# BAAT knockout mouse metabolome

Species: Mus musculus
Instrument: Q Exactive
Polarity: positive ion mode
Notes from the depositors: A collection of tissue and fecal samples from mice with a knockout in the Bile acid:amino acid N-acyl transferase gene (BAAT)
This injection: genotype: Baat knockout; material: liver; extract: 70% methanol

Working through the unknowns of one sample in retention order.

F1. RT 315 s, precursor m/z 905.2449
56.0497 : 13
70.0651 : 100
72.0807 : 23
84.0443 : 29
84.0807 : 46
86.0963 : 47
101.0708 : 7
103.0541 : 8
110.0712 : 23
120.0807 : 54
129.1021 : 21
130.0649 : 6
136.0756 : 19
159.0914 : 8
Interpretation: Low-mass fragments fit 159.0914 C10H11N2+, 136.0756 C8H10NO+, 130.0649 C9H8N+, 110.0712 C5H8N3+, 103.0541 C8H7+, 101.0708 C4H9N2O+, 86.0963 C5H12N+, 84.0807 C5H10N+, 84.0443 C4H6NO+, 72.0807 C4H10N+, 70.0651 C4H8N+, 56.0497 C3H6N+. Often a marker: 136.0756 (tyrosine immonium), 110.0712 (histidine immonium), 86.0963 (leucine or isoleucine immonium); isomers are possible.

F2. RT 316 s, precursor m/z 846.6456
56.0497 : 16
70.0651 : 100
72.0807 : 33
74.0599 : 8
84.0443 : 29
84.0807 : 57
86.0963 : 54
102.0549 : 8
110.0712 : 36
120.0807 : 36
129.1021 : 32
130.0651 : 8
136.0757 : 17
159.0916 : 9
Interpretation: Low-mass fragments fit 159.0916 C10H11N2+, 136.0757 C8H10NO+, 130.0651 C9H8N+, 110.0712 C5H8N3+, 102.0549 C4H8NO2+, 86.0963 C5H12N+, 84.0807 C5H10N+, 84.0443 C4H6NO+, 74.0599 C3H8NO+, 72.0807 C4H10N+, 70.0651 C4H8N+, 56.0497 C3H6N+. Often a marker: 136.0757 (tyrosine immonium), 110.0712 (histidine immonium), 86.0963 (leucine or isoleucine immonium); isomers are possible.

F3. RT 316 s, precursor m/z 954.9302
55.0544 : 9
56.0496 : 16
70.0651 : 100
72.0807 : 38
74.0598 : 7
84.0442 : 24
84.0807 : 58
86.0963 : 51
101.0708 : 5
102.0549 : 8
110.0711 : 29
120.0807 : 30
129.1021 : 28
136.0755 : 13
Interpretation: Low-mass fragments fit 136.0755 C8H10NO+, 110.0711 C5H8N3+, 102.0549 C4H8NO2+, 101.0708 C4H9N2O+, 86.0963 C5H12N+, 84.0807 C5H10N+, 84.0442 C4H6NO+, 74.0598 C3H8NO+, 72.0807 C4H10N+, 70.0651 C4H8N+, 56.0496 C3H6N+, 55.0544 C4H7+. Often a marker: 110.0711 (histidine immonium), 86.0963 (leucine or isoleucine immonium), 84.0807 (lysine or pipecolate immonium); isomers are possible.

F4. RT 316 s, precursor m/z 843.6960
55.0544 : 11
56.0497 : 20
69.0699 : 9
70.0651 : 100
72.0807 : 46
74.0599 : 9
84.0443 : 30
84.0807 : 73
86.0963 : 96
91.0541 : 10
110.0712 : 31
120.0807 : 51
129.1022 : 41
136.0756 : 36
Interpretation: Low-mass fragments fit 136.0756 C8H10NO+, 110.0712 C5H8N3+, 91.0541 C7H7+, 86.0963 C5H12N+, 84.0807 C5H10N+, 84.0443 C4H6NO+, 74.0599 C3H8NO+, 72.0807 C4H10N+, 70.0651 C4H8N+, 69.0699 C5H9+, 56.0497 C3H6N+, 55.0544 C4H7+. Often a marker: 136.0756 (tyrosine immonium), 110.0712 (histidine immonium), 86.0963 (leucine or isoleucine immonium); isomers are possible.

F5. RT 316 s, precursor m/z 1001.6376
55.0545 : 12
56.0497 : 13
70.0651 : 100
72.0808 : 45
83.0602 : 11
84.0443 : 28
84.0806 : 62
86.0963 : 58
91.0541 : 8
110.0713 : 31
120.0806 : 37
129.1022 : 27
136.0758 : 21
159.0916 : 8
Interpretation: Low-mass fragments fit 159.0916 C10H11N2+, 136.0758 C8H10NO+, 110.0713 C5H8N3+, 91.0541 C7H7+, 86.0963 C5H12N+, 84.0806 C5H10N+, 84.0443 C4H6NO+, 83.0602 C4H7N2+, 72.0808 C4H10N+, 70.0651 C4H8N+, 56.0497 C3H6N+, 55.0545 C4H7+. Often a marker: 136.0758 (tyrosine immonium), 110.0713 (histidine immonium), 86.0963 (leucine or isoleucine immonium); isomers are possible.

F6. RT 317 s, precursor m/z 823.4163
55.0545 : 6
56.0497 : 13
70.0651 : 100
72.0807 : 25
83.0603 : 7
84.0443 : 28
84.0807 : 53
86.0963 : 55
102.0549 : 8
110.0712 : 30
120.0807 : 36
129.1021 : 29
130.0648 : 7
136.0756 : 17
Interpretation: Low-mass fragments fit 136.0756 C8H10NO+, 130.0648 C9H8N+, 110.0712 C5H8N3+, 102.0549 C4H8NO2+, 86.0963 C5H12N+, 84.0807 C5H10N+, 84.0443 C4H6NO+, 83.0603 C4H7N2+, 72.0807 C4H10N+, 70.0651 C4H8N+, 56.0497 C3H6N+, 55.0545 C4H7+. Often a marker: 136.0756 (tyrosine immonium), 110.0712 (histidine immonium), 86.0963 (leucine or isoleucine immonium); isomers are possible.

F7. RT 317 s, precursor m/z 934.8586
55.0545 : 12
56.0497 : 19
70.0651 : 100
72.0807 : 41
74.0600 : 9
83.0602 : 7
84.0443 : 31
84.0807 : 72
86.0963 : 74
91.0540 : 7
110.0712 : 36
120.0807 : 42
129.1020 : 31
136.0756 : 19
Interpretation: Low-mass fragments fit 136.0756 C8H10NO+, 110.0712 C5H8N3+, 91.0540 C7H7+, 86.0963 C5H12N+, 84.0807 C5H10N+, 84.0443 C4H6NO+, 83.0602 C4H7N2+, 74.0600 C3H8NO+, 72.0807 C4H10N+, 70.0651 C4H8N+, 56.0497 C3H6N+, 55.0545 C4H7+. Often a marker: 136.0756 (tyrosine immonium), 110.0712 (histidine immonium), 86.0963 (leucine or isoleucine immonium); isomers are possible.

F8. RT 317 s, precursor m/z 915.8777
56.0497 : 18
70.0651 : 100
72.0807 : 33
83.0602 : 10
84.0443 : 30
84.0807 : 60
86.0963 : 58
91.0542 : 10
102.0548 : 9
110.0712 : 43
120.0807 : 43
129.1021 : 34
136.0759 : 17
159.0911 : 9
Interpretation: Low-mass fragments fit 159.0911 C10H11N2+, 136.0759 C8H10NO+, 110.0712 C5H8N3+, 102.0548 C4H8NO2+, 91.0542 C7H7+, 86.0963 C5H12N+, 84.0807 C5H10N+, 84.0443 C4H6NO+, 83.0602 C4H7N2+, 72.0807 C4H10N+, 70.0651 C4H8N+, 56.0497 C3H6N+. Often a marker: 136.0759 (tyrosine immonium), 110.0712 (histidine immonium), 86.0963 (leucine or isoleucine immonium); isomers are possible.

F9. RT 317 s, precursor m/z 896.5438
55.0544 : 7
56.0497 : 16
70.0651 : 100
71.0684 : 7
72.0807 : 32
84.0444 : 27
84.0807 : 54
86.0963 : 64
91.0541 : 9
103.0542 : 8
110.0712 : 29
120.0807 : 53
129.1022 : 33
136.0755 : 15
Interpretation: Low-mass fragments fit 136.0755 C8H10NO+, 110.0712 C5H8N3+, 103.0542 C8H7+, 91.0541 C7H7+, 86.0963 C5H12N+, 84.0807 C5H10N+, 84.0444 C4H6NO+, 72.0807 C4H10N+, 70.0651 C4H8N+, 56.0497 C3H6N+, 55.0544 C4H7+. Often a marker: 110.0712 (histidine immonium), 86.0963 (leucine or isoleucine immonium), 84.0807 (lysine or pipecolate immonium); isomers are possible.

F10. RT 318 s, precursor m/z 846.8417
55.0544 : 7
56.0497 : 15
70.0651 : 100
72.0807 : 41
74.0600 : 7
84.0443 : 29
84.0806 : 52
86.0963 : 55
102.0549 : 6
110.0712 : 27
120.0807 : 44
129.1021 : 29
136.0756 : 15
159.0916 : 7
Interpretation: Low-mass fragments fit 159.0916 C10H11N2+, 136.0756 C8H10NO+, 110.0712 C5H8N3+, 102.0549 C4H8NO2+, 86.0963 C5H12N+, 84.0806 C5H10N+, 84.0443 C4H6NO+, 74.0600 C3H8NO+, 72.0807 C4H10N+, 70.0651 C4H8N+, 56.0497 C3H6N+, 55.0544 C4H7+. Often a marker: 136.0756 (tyrosine immonium), 110.0712 (histidine immonium), 86.0963 (leucine or isoleucine immonium); isomers are possible.

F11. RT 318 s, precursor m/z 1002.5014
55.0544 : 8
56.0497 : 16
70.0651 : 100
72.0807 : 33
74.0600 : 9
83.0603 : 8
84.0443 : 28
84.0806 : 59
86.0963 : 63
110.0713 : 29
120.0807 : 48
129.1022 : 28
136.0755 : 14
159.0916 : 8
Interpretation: Low-mass fragments fit 159.0916 C10H11N2+, 136.0755 C8H10NO+, 110.0713 C5H8N3+, 86.0963 C5H12N+, 84.0806 C5H10N+, 84.0443 C4H6NO+, 83.0603 C4H7N2+, 74.0600 C3H8NO+, 72.0807 C4H10N+, 70.0651 C4H8N+, 56.0497 C3H6N+, 55.0544 C4H7+. Often a marker: 110.0713 (histidine immonium), 86.0963 (leucine or isoleucine immonium), 84.0806 (lysine or pipecolate immonium); isomers are possible.

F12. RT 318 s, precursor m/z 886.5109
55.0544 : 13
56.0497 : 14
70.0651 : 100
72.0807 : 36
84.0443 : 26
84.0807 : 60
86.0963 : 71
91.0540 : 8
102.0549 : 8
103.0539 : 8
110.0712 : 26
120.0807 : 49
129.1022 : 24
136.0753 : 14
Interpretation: Low-mass fragments fit 110.0712 C5H8N3+, 103.0539 C8H7+, 102.0549 C4H8NO2+, 91.0540 C7H7+, 86.0963 C5H12N+, 84.0807 C5H10N+, 84.0443 C4H6NO+, 72.0807 C4H10N+, 70.0651 C4H8N+, 56.0497 C3H6N+, 55.0544 C4H7+. Often a marker: 110.0712 (histidine immonium), 86.0963 (leucine or isoleucine immonium), 84.0807 (lysine or pipecolate immonium); isomers are possible.

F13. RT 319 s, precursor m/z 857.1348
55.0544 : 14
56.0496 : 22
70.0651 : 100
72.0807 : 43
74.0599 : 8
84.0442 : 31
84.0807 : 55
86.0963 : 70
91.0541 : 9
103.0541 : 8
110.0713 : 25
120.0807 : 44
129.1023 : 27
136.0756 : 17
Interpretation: Low-mass fragments fit 136.0756 C8H10NO+, 110.0713 C5H8N3+, 103.0541 C8H7+, 91.0541 C7H7+, 86.0963 C5H12N+, 84.0807 C5H10N+, 84.0442 C4H6NO+, 74.0599 C3H8NO+, 72.0807 C4H10N+, 70.0651 C4H8N+, 56.0496 C3H6N+, 55.0544 C4H7+. Often a marker: 136.0756 (tyrosine immonium), 110.0713 (histidine immonium), 86.0963 (leucine or isoleucine immonium); isomers are possible.

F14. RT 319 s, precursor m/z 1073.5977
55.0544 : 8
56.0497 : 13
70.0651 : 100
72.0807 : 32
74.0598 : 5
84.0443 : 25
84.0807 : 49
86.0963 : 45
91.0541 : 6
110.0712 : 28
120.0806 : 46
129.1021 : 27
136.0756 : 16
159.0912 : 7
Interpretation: Low-mass fragments fit 159.0912 C10H11N2+, 136.0756 C8H10NO+, 110.0712 C5H8N3+, 91.0541 C7H7+, 86.0963 C5H12N+, 84.0807 C5H10N+, 84.0443 C4H6NO+, 74.0598 C3H8NO+, 72.0807 C4H10N+, 70.0651 C4H8N+, 56.0497 C3H6N+, 55.0544 C4H7+. Often a marker: 136.0756 (tyrosine immonium), 110.0712 (histidine immonium), 86.0963 (leucine or isoleucine immonium); isomers are possible.

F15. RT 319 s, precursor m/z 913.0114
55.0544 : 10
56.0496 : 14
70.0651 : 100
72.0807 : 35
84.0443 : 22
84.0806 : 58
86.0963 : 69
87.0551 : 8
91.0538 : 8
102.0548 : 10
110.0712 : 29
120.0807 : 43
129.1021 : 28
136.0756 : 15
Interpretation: Low-mass fragments fit 136.0756 C8H10NO+, 110.0712 C5H8N3+, 102.0548 C4H8NO2+, 91.0538 C7H7+, 87.0551 C3H7N2O+, 86.0963 C5H12N+, 84.0806 C5H10N+, 84.0443 C4H6NO+, 72.0807 C4H10N+, 70.0651 C4H8N+, 56.0496 C3H6N+, 55.0544 C4H7+. Often a marker: 136.0756 (tyrosine immonium), 110.0712 (histidine immonium), 86.0963 (leucine or isoleucine immonium); isomers are possible.

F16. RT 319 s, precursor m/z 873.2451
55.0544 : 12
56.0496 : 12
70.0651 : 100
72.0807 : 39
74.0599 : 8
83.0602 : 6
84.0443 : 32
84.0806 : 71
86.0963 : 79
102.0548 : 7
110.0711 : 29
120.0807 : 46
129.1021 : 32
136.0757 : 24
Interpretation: Low-mass fragments fit 136.0757 C8H10NO+, 110.0711 C5H8N3+, 102.0548 C4H8NO2+, 86.0963 C5H12N+, 84.0806 C5H10N+, 84.0443 C4H6NO+, 83.0602 C4H7N2+, 74.0599 C3H8NO+, 72.0807 C4H10N+, 70.0651 C4H8N+, 56.0496 C3H6N+, 55.0544 C4H7+. Often a marker: 136.0757 (tyrosine immonium), 110.0711 (histidine immonium), 86.0963 (leucine or isoleucine immonium); isomers are possible.

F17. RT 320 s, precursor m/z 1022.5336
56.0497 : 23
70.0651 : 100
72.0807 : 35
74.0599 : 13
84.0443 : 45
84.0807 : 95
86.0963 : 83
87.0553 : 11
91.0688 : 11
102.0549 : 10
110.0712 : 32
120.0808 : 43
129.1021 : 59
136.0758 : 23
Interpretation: Low-mass fragments fit 136.0758 C8H10NO+, 110.0712 C5H8N3+, 102.0549 C4H8NO2+, 87.0553 C3H7N2O+, 86.0963 C5H12N+, 84.0807 C5H10N+, 84.0443 C4H6NO+, 74.0599 C3H8NO+, 72.0807 C4H10N+, 70.0651 C4H8N+, 56.0497 C3H6N+. Often a marker: 136.0758 (tyrosine immonium), 110.0712 (histidine immonium), 86.0963 (leucine or isoleucine immonium); isomers are possible.

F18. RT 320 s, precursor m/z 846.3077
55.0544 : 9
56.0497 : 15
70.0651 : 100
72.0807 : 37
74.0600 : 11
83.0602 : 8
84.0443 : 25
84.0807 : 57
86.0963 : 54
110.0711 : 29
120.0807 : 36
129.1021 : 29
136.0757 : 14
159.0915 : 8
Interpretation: Low-mass fragments fit 159.0915 C10H11N2+, 136.0757 C8H10NO+, 110.0711 C5H8N3+, 86.0963 C5H12N+, 84.0807 C5H10N+, 84.0443 C4H6NO+, 83.0602 C4H7N2+, 74.0600 C3H8NO+, 72.0807 C4H10N+, 70.0651 C4H8N+, 56.0497 C3H6N+, 55.0544 C4H7+. Often a marker: 110.0711 (histidine immonium), 86.0963 (leucine or isoleucine immonium), 84.0807 (lysine or pipecolate immonium); isomers are possible.

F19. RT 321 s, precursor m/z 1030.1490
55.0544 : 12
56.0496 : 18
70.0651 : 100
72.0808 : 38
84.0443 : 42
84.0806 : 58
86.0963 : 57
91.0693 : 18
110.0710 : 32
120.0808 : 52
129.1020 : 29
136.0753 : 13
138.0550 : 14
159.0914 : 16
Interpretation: Low-mass fragments fit 159.0914 C10H11N2+, 138.0550 C7H8NO2+, 110.0710 C5H8N3+, 86.0963 C5H12N+, 84.0806 C5H10N+, 84.0443 C4H6NO+, 72.0808 C4H10N+, 70.0651 C4H8N+, 56.0496 C3H6N+, 55.0544 C4H7+. Often a marker: 159.0914 (tryptophan immonium), 110.0710 (histidine immonium), 86.0963 (leucine or isoleucine immonium); isomers are possible.

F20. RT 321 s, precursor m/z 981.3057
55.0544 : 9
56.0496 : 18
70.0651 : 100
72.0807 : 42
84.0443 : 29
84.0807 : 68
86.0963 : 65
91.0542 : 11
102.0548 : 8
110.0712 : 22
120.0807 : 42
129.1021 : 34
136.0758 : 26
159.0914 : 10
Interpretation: Low-mass fragments fit 159.0914 C10H11N2+, 136.0758 C8H10NO+, 110.0712 C5H8N3+, 102.0548 C4H8NO2+, 91.0542 C7H7+, 86.0963 C5H12N+, 84.0807 C5H10N+, 84.0443 C4H6NO+, 72.0807 C4H10N+, 70.0651 C4H8N+, 56.0496 C3H6N+, 55.0544 C4H7+. Often a marker: 136.0758 (tyrosine immonium), 110.0712 (histidine immonium), 86.0963 (leucine or isoleucine immonium); isomers are possible.

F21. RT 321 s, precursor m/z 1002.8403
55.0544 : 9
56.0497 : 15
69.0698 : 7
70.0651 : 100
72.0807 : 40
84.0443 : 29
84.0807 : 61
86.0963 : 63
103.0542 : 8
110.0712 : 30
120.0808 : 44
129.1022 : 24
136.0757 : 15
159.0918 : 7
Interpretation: Low-mass fragments fit 159.0918 C10H11N2+, 136.0757 C8H10NO+, 110.0712 C5H8N3+, 103.0542 C8H7+, 86.0963 C5H12N+, 84.0807 C5H10N+, 84.0443 C4H6NO+, 72.0807 C4H10N+, 70.0651 C4H8N+, 69.0698 C5H9+, 56.0497 C3H6N+, 55.0544 C4H7+. Often a marker: 136.0757 (tyrosine immonium), 110.0712 (histidine immonium), 86.0963 (leucine or isoleucine immonium); isomers are possible.

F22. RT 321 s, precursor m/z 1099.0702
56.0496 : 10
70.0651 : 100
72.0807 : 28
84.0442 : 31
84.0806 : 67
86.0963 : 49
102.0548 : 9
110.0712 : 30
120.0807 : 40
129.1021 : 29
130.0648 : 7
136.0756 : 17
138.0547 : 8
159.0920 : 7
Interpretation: Low-mass fragments fit 159.0920 C10H11N2+, 138.0547 C7H8NO2+, 136.0756 C8H10NO+, 130.0648 C9H8N+, 110.0712 C5H8N3+, 102.0548 C4H8NO2+, 86.0963 C5H12N+, 84.0806 C5H10N+, 84.0442 C4H6NO+, 72.0807 C4H10N+, 70.0651 C4H8N+, 56.0496 C3H6N+. Often a marker: 136.0756 (tyrosine immonium), 110.0712 (histidine immonium), 86.0963 (leucine or isoleucine immonium); isomers are possible.

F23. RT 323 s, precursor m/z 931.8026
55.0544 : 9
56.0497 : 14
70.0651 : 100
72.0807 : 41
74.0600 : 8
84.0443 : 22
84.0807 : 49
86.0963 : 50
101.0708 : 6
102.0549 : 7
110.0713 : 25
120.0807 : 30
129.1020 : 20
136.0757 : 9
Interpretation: Low-mass fragments fit 136.0757 C8H10NO+, 110.0713 C5H8N3+, 102.0549 C4H8NO2+, 101.0708 C4H9N2O+, 86.0963 C5H12N+, 84.0807 C5H10N+, 84.0443 C4H6NO+, 74.0600 C3H8NO+, 72.0807 C4H10N+, 70.0651 C4H8N+, 56.0497 C3H6N+, 55.0544 C4H7+. Often a marker: 110.0713 (histidine immonium), 86.0963 (leucine or isoleucine immonium), 84.0807 (lysine or pipecolate immonium); isomers are possible.

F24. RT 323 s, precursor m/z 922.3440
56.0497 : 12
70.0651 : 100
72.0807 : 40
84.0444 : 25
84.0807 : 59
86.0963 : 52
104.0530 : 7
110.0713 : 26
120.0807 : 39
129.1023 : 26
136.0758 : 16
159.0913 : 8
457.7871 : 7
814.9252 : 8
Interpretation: Low-mass fragments fit 159.0913 C10H11N2+, 136.0758 C8H10NO+, 110.0713 C5H8N3+, 86.0963 C5H12N+, 84.0807 C5H10N+, 84.0444 C4H6NO+, 72.0807 C4H10N+, 70.0651 C4H8N+, 56.0497 C3H6N+. Often a marker: 136.0758 (tyrosine immonium), 110.0713 (histidine immonium), 86.0963 (leucine or isoleucine immonium); isomers are possible.

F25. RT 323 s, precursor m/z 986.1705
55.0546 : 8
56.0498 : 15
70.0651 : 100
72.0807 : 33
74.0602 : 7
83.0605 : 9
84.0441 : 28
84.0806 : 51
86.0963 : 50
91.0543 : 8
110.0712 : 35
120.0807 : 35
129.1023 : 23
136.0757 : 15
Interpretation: Low-mass fragments fit 136.0757 C8H10NO+, 110.0712 C5H8N3+, 91.0543 C7H7+, 86.0963 C5H12N+, 84.0806 C5H10N+, 84.0441 C4H6NO+, 83.0605 C4H7N2+, 74.0602 C3H8NO+, 72.0807 C4H10N+, 70.0651 C4H8N+, 56.0498 C3H6N+, 55.0546 C4H7+. Often a marker: 110.0712 (histidine immonium), 86.0963 (leucine or isoleucine immonium), 84.0806 (lysine or pipecolate immonium); isomers are possible.

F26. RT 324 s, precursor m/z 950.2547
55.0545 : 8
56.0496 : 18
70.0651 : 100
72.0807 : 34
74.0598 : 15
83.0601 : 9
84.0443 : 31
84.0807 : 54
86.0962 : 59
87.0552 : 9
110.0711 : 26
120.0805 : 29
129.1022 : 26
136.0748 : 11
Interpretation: Low-mass fragments fit 110.0711 C5H8N3+, 87.0552 C3H7N2O+, 86.0962 C5H12N+, 84.0807 C5H10N+, 84.0443 C4H6NO+, 83.0601 C4H7N2+, 74.0598 C3H8NO+, 72.0807 C4H10N+, 70.0651 C4H8N+, 56.0496 C3H6N+, 55.0545 C4H7+. Often a marker: 110.0711 (histidine immonium), 86.0962 (leucine or isoleucine immonium), 84.0807 (lysine or pipecolate immonium); isomers are possible.

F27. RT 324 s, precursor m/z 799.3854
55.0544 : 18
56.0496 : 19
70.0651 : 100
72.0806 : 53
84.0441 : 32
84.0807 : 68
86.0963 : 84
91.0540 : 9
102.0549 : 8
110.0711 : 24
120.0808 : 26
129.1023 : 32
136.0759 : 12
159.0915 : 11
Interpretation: Low-mass fragments fit 159.0915 C10H11N2+, 136.0759 C8H10NO+, 110.0711 C5H8N3+, 102.0549 C4H8NO2+, 91.0540 C7H7+, 86.0963 C5H12N+, 84.0807 C5H10N+, 84.0441 C4H6NO+, 72.0806 C4H10N+, 70.0651 C4H8N+, 56.0496 C3H6N+, 55.0544 C4H7+. Often a marker: 110.0711 (histidine immonium), 86.0963 (leucine or isoleucine immonium), 84.0807 (lysine or pipecolate immonium); isomers are possible.

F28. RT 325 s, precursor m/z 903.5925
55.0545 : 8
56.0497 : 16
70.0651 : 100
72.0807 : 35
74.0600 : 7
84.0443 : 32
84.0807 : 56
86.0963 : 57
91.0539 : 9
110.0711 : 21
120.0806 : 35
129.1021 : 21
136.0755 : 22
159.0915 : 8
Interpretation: Low-mass fragments fit 159.0915 C10H11N2+, 136.0755 C8H10NO+, 110.0711 C5H8N3+, 91.0539 C7H7+, 86.0963 C5H12N+, 84.0807 C5H10N+, 84.0443 C4H6NO+, 74.0600 C3H8NO+, 72.0807 C4H10N+, 70.0651 C4H8N+, 56.0497 C3H6N+, 55.0545 C4H7+. Often a marker: 136.0755 (tyrosine immonium), 110.0711 (histidine immonium), 86.0963 (leucine or isoleucine immonium); isomers are possible.

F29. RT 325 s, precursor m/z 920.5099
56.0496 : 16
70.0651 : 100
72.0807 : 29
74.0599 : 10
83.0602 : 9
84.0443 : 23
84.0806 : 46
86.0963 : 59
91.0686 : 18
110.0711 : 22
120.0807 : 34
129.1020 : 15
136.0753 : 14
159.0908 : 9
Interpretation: Low-mass fragments fit 159.0908 C10H11N2+, 110.0711 C5H8N3+, 86.0963 C5H12N+, 84.0806 C5H10N+, 84.0443 C4H6NO+, 83.0602 C4H7N2+, 74.0599 C3H8NO+, 72.0807 C4H10N+, 70.0651 C4H8N+, 56.0496 C3H6N+. Often a marker: 110.0711 (histidine immonium), 86.0963 (leucine or isoleucine immonium), 84.0806 (lysine or pipecolate immonium); isomers are possible.
